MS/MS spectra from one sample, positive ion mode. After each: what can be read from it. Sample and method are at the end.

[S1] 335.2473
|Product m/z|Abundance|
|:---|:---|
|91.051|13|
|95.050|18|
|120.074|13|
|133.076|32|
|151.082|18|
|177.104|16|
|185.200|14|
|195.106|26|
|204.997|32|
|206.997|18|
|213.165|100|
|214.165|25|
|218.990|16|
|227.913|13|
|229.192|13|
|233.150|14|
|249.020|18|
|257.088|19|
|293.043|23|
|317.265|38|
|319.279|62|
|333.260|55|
Peaks explained: 185.200 C11H25N2+, 133.076 C8H9N2+. Best ion formula, uncertain: C23H31N2+. Retention 2.3 min.

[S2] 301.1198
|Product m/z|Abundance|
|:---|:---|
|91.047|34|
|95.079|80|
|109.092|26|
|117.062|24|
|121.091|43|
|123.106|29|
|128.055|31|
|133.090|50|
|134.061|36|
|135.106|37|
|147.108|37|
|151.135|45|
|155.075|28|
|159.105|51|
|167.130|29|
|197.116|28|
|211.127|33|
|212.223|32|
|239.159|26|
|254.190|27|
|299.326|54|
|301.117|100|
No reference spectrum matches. No formula scored well. Retention 2.5 min.

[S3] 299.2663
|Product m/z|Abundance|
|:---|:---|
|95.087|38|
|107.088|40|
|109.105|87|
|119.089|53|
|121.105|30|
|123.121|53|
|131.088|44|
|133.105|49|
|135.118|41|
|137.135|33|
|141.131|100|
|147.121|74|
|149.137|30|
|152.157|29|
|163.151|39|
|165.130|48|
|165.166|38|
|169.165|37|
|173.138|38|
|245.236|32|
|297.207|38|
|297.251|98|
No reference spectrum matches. No formula scored well. Precursor loses 3 H2O to 245.236. Retention 2.5 min.

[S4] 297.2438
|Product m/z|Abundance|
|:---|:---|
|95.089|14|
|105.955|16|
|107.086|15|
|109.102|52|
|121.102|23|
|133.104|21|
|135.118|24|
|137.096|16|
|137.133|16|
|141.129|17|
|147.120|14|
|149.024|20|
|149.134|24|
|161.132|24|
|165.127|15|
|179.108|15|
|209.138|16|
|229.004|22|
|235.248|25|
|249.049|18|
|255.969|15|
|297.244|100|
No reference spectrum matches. No formula scored well. By mass alone: 137.133 C10H17+, 137.096 C9H13O+, 121.102 C9H13+, 109.102 C8H13+, 107.086 C8H11+. Retention 2.5 min.

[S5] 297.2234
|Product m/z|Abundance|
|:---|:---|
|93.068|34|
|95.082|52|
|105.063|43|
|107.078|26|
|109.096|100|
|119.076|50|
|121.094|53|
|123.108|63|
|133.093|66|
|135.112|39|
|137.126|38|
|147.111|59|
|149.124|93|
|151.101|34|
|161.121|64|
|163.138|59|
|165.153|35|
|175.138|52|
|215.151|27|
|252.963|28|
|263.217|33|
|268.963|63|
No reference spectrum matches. No formula scored well. By mass alone: 147.111 C6H15N2O2+, 135.112 C5H15N2O2+. Retention 2.6 min.

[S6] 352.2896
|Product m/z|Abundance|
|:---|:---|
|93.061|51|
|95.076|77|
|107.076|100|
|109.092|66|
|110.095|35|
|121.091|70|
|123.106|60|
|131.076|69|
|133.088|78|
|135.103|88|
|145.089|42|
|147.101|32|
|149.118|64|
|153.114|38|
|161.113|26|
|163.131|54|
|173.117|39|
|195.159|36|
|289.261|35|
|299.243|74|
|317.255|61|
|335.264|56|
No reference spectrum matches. No formula scored well. Precursor loses NH3 to 335.264. Retention 2.6 min.

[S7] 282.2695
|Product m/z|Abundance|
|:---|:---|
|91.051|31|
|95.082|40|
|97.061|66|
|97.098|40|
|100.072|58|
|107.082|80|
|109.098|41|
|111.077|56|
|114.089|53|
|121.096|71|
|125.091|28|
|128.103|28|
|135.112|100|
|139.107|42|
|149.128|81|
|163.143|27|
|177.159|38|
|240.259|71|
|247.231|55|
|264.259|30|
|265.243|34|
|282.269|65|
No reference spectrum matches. No formula scored well. Precursor loses NH3 to 265.243, H2O to 264.259, H2O + NH3 to 247.231, C2H2O to 240.259. Retention 2.7 min.

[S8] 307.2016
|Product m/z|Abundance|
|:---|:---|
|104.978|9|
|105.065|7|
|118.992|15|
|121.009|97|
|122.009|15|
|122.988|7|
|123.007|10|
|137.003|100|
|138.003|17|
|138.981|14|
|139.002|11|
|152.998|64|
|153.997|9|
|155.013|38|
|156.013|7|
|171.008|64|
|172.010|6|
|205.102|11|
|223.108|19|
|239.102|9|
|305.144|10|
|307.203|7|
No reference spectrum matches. No formula scored well. By mass alone: 105.065 C3H9N2O2+. Retention 2.7 min.

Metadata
MS platform: maXis
Study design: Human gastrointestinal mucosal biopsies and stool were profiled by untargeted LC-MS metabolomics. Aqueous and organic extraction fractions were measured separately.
Method: aqueous extract, maXis
Run type: blank
Data set: Human dataset
